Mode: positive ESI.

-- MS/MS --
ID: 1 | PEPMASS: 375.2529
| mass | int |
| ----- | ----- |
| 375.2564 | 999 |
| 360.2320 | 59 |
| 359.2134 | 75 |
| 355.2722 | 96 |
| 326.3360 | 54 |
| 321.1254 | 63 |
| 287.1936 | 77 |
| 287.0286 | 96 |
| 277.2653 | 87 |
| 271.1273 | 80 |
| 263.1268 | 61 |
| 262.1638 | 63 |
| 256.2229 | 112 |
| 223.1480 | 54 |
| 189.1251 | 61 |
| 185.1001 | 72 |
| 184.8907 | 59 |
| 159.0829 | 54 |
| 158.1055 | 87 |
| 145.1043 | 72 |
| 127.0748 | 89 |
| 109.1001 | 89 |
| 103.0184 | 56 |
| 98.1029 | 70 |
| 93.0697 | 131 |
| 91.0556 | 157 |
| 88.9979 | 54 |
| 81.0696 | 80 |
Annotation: Ion formula probably C23H35O4+. RT 6.6 min.

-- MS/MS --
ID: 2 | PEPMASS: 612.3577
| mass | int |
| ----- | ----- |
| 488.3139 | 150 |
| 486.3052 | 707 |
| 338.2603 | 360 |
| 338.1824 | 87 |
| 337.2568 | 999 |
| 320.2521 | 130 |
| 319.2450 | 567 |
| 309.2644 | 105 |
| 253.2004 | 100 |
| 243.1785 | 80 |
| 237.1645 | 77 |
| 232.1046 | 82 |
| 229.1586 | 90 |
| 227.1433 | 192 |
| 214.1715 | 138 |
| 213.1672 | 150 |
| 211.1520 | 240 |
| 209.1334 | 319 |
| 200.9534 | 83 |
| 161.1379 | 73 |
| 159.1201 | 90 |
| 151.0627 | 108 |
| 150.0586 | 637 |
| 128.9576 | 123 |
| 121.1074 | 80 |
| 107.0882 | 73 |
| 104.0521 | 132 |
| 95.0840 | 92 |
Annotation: Ranked ion formulas (unconfirmed): C32H54NO8S+, score 0.08. RT 6.2 min.

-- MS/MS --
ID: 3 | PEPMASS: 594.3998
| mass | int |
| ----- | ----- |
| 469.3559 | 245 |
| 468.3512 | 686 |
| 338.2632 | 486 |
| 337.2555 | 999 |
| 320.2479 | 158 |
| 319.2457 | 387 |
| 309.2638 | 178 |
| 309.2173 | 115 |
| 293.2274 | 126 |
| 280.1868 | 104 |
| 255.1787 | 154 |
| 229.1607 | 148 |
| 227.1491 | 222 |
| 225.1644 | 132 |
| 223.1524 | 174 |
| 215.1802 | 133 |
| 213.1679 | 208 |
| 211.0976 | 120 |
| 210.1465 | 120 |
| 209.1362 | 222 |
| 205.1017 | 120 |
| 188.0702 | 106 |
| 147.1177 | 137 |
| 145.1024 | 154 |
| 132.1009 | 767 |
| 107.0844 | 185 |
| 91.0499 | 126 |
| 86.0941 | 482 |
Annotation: Low-mass fragments fit 147.1177 C11H15+, 145.1024 C11H13+. RT 6.4 min.

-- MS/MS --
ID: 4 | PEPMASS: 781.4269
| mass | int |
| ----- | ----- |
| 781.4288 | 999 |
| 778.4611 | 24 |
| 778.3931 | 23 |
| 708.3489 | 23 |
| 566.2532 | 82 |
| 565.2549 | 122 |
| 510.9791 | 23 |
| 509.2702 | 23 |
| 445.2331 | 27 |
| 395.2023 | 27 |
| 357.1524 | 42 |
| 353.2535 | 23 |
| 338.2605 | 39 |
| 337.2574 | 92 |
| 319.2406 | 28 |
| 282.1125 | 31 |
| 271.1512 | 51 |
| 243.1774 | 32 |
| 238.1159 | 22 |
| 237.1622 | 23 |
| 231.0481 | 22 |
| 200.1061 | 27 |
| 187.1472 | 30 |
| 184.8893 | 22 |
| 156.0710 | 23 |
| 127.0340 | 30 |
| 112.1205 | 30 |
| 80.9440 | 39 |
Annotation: Not annotated. RT 6.8 min.

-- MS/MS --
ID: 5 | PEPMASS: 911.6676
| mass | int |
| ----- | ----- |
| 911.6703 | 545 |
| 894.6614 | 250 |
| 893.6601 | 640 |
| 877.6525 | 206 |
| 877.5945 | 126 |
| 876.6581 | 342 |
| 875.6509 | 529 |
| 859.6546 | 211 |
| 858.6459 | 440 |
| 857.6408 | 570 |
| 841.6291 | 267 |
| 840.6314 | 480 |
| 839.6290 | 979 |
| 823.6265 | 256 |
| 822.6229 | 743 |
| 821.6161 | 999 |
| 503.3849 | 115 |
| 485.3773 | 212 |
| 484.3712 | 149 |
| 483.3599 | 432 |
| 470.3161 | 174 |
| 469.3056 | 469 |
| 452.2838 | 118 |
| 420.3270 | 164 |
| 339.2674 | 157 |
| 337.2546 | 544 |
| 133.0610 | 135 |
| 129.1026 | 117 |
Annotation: Precursor loses H2O to 893.6601, 2 H2O to 875.6509, 3 H2O to 857.6408. RT 6.5 min.

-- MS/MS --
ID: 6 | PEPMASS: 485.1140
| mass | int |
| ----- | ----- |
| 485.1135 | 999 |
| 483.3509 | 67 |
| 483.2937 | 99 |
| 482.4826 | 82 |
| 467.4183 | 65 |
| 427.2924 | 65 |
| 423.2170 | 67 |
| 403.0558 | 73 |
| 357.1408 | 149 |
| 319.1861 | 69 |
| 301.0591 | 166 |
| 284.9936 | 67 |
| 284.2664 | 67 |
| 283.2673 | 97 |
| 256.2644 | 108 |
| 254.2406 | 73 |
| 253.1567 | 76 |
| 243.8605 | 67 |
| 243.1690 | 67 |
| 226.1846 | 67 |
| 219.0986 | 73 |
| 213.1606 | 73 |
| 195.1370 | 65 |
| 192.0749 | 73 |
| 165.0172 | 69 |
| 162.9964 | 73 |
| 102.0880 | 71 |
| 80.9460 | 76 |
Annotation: Ion formula probably C23H21F3N2NaO3S+. Another ion of the same compound would help confirm this. RT 6.8 min.

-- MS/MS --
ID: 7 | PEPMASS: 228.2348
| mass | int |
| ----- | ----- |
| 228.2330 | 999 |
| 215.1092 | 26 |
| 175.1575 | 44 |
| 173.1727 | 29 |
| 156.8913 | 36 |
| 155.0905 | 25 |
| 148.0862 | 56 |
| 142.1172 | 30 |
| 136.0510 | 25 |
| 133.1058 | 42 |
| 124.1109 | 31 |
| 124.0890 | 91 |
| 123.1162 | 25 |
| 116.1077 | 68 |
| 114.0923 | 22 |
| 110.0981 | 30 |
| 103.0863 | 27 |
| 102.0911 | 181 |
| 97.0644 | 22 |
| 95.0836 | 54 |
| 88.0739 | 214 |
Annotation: Not annotated. RT 6.6 min.

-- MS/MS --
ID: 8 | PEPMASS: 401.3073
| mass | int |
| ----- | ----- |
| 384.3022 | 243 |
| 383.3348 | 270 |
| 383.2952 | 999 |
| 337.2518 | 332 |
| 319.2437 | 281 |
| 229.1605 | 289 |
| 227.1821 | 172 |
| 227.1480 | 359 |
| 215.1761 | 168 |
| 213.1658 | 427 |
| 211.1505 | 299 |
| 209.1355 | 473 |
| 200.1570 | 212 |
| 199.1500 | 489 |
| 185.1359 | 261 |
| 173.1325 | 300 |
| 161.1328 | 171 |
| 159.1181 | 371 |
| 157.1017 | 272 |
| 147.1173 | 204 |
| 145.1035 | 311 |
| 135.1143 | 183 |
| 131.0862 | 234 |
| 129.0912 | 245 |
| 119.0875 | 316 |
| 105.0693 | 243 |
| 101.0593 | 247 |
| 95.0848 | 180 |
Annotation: [M+H-2H2O]+ of C26H44O5; best candidate, uncertain: CCOC(=O)CCC(C)C1CCC2C3C(O)CC4CC(O)CCC4(C)C3CC(O)C12C. Likely class: Steroids and steroid derivatives. Confidence 0.66. RT 6.3 min.
Structure candidates for C26H44O5 [M+H-2H2O]+, most likely first: CCOC(=O)CCC(C)C1CCC2C3C(O)CC4CC(O)CCC4(C)C3CC(O)C12C, p=66% | Dihomocholic acid, CC(CCCCC(=O)O)C1CCC2C3C(O)CC4CC(O)CCC4(C)C3CC(O)C12C, p=3% | something else, p=31%
Annotated peaks: m/z 101.0593 C5H9O2+ | m/z 119.0875 C9H11+ | m/z 129.0912 C7H13O2+ | m/z 131.0862 C10H11+ | m/z 145.1035 C11H13+ | m/z 147.1173 C11H15+ | m/z 157.1017 C12H13+ | m/z 159.1181 C12H15+ | m/z 161.1328 C12H17+ | m/z 173.1325 C13H17+ | m/z 199.1500 C15H19+ | m/z 209.1355 C16H17+ | m/z 211.1505 C16H19+ | m/z 213.1658 C16H21+ | m/z 227.1821 C17H23+ | m/z 229.1605 C16H21O+ | m/z 319.2437 C24H31+ | m/z 383.2952 C26H39O2+

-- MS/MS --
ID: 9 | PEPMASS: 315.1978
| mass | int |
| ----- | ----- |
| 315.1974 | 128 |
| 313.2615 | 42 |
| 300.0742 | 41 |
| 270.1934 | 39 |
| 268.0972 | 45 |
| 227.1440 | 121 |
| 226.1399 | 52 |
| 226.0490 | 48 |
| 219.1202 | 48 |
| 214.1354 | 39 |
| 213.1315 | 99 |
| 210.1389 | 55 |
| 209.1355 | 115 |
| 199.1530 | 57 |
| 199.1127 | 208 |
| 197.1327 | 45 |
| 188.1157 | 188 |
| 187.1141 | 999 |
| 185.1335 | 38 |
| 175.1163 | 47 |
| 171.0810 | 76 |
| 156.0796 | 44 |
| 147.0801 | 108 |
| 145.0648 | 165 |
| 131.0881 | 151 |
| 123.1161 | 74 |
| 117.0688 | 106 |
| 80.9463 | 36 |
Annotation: Ion formula probably C20H27O3+. The call may need more than this one scan. Confidence 0.71. RT 6.2 min.
Structure candidates for C20H28O4 [M+H-H2O]+, most likely first: CC(C)(O)c1ccc2c(c1)C(O)CC1C(C)(C(=O)O)CCCC21C, p=36% | CC(C)(O)c1ccc2c(c1)CCC1C(C)(C(=O)O)CCC(O)C21C, p=6% | something else, p=58%
Annotated peaks: m/z 145.0648 C10H9O+ | m/z 171.0810 C12H11O+ | m/z 187.1141 C13H15O+ | m/z 197.1327 C15H17+ | m/z 199.1127 C14H15O+ | m/z 209.1355 C16H17+ | m/z 219.1202 C17H15+ | m/z 227.1440 C16H19O+ | m/z 315.1974 C20H27O3+ precursor

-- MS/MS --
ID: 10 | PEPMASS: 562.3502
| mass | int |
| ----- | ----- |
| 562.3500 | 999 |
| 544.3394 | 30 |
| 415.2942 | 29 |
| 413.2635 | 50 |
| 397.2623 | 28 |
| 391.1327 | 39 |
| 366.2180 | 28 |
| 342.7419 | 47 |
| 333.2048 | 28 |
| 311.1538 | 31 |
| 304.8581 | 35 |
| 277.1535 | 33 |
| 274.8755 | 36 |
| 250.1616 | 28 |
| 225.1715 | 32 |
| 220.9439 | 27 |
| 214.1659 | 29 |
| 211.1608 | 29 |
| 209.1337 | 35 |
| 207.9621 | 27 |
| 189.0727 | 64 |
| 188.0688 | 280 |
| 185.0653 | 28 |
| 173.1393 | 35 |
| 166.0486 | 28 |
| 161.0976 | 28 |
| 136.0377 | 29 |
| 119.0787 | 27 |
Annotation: Ion formula probably C33H49NNaO5+. This scan alone may not settle the call. Confidence 0.77. RT 6.2 min.
Annotated peaks: m/z 136.0377 C5H7NNaO2+ | m/z 161.0976 C11H13O+ | m/z 166.0486 C6H9NNaO3+ | m/z 188.0688 C9H11NNaO2+ | m/z 209.1337 C16H17+ | m/z 250.1616 C18H20N+ | m/z 333.2048 C18H30NaO4+ | m/z 544.3394 C33H47NNaO4+ | m/z 562.3500 C33H49NNaO5+ precursor

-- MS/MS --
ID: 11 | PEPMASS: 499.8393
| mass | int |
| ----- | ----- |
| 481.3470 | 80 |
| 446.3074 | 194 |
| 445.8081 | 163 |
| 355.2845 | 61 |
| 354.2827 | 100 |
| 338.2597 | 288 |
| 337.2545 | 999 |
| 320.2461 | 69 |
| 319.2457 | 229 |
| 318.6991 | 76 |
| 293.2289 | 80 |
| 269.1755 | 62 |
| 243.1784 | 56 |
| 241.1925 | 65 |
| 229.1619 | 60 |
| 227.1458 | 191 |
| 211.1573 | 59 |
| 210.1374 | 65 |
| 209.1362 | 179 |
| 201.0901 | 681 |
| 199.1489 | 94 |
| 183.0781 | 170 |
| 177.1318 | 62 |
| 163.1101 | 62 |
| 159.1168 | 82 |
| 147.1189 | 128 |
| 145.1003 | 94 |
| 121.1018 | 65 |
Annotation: Precursor loses 3 H2O to 445.8081. Low-mass fragments fit 147.1189 C11H15+, 121.1018 C9H13+. RT 6.2 min.

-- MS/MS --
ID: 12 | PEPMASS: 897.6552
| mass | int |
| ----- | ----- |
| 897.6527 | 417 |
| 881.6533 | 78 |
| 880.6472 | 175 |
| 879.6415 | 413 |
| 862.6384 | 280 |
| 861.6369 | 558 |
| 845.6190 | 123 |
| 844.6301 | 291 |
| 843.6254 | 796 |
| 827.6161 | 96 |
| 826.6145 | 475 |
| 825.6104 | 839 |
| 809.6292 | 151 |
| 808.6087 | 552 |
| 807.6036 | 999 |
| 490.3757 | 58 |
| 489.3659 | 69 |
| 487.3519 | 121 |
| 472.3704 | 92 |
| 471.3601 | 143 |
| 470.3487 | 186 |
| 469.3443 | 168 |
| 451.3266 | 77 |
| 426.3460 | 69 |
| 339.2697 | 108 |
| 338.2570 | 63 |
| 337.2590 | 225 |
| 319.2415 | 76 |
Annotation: Precursor loses 2 H2O to 861.6369, 3 H2O to 843.6254. RT 6.4 min.

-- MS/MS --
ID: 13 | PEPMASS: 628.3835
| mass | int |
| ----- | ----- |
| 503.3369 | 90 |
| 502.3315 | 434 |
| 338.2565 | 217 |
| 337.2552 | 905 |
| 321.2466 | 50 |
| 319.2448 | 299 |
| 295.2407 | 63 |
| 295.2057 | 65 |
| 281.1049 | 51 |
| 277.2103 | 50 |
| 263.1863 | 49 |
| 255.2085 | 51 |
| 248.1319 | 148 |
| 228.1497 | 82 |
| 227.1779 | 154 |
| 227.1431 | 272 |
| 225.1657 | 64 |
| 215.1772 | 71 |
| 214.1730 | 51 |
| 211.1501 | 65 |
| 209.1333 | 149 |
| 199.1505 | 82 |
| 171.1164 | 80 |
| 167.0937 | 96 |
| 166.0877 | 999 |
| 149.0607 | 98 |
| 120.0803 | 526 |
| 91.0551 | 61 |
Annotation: Ranked ion formulas (unconfirmed): C34H55NNaO8+, score 0.09. Low-mass fragments fit 91.0551 C7H7+. RT 6.4 min.

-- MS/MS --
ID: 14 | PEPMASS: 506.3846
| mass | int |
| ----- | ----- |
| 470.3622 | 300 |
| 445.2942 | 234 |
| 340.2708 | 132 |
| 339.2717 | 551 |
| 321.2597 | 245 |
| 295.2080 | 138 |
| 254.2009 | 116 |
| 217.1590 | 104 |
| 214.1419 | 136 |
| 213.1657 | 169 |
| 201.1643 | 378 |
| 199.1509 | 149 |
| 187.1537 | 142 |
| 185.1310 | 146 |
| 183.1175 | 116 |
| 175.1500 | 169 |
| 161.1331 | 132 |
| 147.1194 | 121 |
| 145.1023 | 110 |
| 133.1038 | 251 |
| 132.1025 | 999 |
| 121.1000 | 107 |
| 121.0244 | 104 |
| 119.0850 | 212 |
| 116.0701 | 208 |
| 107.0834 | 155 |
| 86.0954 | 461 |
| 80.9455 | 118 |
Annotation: The ion is C30H52NO5+. This scan alone may not settle the call. RT 6.1 min.

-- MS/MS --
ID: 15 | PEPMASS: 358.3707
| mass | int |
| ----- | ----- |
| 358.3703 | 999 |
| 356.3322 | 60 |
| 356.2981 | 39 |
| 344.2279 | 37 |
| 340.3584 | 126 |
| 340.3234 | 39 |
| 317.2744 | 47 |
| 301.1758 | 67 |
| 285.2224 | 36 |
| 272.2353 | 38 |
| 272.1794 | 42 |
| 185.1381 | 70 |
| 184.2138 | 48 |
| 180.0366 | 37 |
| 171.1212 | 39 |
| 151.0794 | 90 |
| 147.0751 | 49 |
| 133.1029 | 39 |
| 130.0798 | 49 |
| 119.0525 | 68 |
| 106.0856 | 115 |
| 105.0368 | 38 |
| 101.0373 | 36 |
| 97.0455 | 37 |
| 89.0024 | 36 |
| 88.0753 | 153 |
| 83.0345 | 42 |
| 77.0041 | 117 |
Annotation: Ranked ion formulas (unconfirmed): C22H48NO2+, score 0.42. Low-mass fragments fit 133.1029 C10H13+, 88.0753 C4H10NO+. RT 6.4 min.

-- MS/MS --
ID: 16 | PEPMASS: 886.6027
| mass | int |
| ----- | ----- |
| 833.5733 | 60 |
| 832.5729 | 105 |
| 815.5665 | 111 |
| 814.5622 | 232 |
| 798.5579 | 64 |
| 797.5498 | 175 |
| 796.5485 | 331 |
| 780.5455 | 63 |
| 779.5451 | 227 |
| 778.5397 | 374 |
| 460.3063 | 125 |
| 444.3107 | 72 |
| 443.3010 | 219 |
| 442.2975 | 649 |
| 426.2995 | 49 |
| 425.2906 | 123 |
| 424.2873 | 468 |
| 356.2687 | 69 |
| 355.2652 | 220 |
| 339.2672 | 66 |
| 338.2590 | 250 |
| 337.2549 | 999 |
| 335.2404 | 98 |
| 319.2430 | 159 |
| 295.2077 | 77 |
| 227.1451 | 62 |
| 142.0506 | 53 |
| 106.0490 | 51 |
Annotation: Precursor loses 3 H2O to 832.5729. Low-mass fragments fit 142.0506 C6H8NO3+. RT 6.4 min.

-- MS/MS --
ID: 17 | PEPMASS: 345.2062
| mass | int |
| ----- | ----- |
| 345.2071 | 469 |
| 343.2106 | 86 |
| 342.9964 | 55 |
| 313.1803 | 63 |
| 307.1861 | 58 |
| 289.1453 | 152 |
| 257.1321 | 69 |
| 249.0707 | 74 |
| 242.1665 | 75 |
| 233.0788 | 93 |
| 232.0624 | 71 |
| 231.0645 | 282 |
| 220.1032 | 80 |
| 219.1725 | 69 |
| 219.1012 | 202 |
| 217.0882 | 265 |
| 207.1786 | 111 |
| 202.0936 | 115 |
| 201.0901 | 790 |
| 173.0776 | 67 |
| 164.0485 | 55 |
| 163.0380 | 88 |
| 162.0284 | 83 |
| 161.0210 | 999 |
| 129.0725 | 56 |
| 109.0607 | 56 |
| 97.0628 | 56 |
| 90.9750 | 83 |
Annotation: Ion formula probably C21H29O4+. RT 6.8 min.

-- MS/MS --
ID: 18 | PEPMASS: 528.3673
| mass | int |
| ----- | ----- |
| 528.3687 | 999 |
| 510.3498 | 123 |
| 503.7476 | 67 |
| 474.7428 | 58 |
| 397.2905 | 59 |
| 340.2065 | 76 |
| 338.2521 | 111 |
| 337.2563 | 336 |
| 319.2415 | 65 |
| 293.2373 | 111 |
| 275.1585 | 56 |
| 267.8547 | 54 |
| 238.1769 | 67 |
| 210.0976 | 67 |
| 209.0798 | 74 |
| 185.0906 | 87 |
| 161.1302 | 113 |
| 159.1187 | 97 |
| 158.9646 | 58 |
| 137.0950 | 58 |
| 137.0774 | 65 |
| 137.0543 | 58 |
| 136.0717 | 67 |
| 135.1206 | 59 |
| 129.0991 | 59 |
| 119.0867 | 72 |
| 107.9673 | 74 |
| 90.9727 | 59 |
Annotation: Ion formula probably C30H51NNaO5+. Another ion of the same compound would help confirm this. RT 6.2 min.

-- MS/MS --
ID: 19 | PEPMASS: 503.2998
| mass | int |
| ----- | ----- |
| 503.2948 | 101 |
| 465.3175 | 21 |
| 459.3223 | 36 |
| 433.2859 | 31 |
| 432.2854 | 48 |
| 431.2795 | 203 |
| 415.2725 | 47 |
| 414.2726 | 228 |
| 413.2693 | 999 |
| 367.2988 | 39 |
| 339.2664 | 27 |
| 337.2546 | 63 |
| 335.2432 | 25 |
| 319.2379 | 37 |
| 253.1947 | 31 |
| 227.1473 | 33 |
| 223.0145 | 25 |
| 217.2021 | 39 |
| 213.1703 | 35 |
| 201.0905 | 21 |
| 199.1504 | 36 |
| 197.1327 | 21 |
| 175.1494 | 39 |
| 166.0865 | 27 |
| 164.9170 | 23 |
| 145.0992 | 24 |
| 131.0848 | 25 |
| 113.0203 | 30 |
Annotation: Ion formula probably C27H44NaO7+. Confidence 0.56. RT 6.3 min.
Structure candidates for C27H44O7 [M+Na]+, most likely first: CCOC(=O)OC1CCC2(C)C(C1)CC(O)C1C2CC(O)C2(C)C(C(C)CCC(=O)O)CCC12, p=39% | something else, p=61%

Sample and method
Mass spectrometer: maXis
Run type: standard
Method: maXis Q-ToF LC-MS/MS
Material: synthetic conjugated bile acid mixture (bile acids CA, CDCA, DCA, HDCA, UDCA, muricholic acids with amino acids)
Data set: Synthetic Conjugated Bile Acid Mixtures qtof
